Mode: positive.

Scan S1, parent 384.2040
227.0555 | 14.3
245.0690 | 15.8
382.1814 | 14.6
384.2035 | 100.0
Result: Tentative composition C23H27N3NaO+. RT = 3.9 min.
Fragment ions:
- 384.2035 C23H27N3NaO+ precursor
- 227.0555 C14H8N2Na+

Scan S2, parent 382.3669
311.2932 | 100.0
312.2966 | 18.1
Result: Tentative composition C24H48NO2+. RT = 9.3 min.
Fragment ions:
- 311.2932 C20H39O2+ loss of C4H9N

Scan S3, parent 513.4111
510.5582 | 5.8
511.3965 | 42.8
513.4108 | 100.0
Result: Ion formula C28H58NaO6+; adduct and structure open. This ion alone may not settle the call. RT = 11.4 min

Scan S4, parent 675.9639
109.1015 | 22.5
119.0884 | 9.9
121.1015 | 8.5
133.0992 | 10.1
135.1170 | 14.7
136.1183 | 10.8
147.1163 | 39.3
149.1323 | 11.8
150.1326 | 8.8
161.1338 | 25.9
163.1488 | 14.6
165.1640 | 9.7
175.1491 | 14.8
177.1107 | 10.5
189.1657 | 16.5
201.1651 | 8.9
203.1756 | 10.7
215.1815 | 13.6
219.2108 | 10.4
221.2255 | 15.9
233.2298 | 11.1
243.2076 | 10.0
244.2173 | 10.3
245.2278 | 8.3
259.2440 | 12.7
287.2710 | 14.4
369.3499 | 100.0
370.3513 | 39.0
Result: By mass alone: 163.1488 C12H19+. RT = 12.0 min

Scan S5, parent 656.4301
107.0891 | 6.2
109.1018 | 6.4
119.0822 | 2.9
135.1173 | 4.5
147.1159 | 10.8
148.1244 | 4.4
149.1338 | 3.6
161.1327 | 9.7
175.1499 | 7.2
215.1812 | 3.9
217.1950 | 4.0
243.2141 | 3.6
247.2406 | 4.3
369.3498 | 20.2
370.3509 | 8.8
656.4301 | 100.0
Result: By mass alone: 149.1338 C11H17+, 135.1173 C10H15+, 109.1018 C8H13+. RT = 12.0 min

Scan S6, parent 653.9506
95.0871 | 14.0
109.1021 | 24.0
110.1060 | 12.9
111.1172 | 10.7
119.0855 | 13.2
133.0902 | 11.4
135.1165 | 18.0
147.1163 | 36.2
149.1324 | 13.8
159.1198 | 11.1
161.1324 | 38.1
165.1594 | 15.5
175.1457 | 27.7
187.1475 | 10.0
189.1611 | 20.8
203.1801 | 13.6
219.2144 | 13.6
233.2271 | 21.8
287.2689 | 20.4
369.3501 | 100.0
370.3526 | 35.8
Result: By mass alone: 111.1172 C8H15+, 109.1021 C8H13+, 95.0871 C7H11+. RT = 12.0 min

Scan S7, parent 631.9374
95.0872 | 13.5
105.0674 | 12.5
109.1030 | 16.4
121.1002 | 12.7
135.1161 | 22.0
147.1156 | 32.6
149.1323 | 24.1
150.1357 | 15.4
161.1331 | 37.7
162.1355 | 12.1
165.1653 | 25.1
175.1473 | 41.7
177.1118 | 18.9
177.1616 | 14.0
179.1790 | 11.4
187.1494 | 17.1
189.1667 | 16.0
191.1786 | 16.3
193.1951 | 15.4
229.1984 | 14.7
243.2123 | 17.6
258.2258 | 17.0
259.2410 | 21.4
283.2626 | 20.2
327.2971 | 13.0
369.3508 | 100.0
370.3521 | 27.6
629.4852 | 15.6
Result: By mass alone: 165.1653 C12H21+, 109.1030 C8H13+, 95.0872 C7H11+. RT = 12.0 min

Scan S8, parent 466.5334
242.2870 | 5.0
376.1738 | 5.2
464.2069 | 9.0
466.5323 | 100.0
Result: Tentative composition C32H68N+. RT = 15.8 min

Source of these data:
Study organism: Homo sapiens
Instrument: maXis
Preparation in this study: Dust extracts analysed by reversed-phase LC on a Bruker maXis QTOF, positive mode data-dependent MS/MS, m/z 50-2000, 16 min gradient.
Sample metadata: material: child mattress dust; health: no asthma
Data set: Mattress Dust
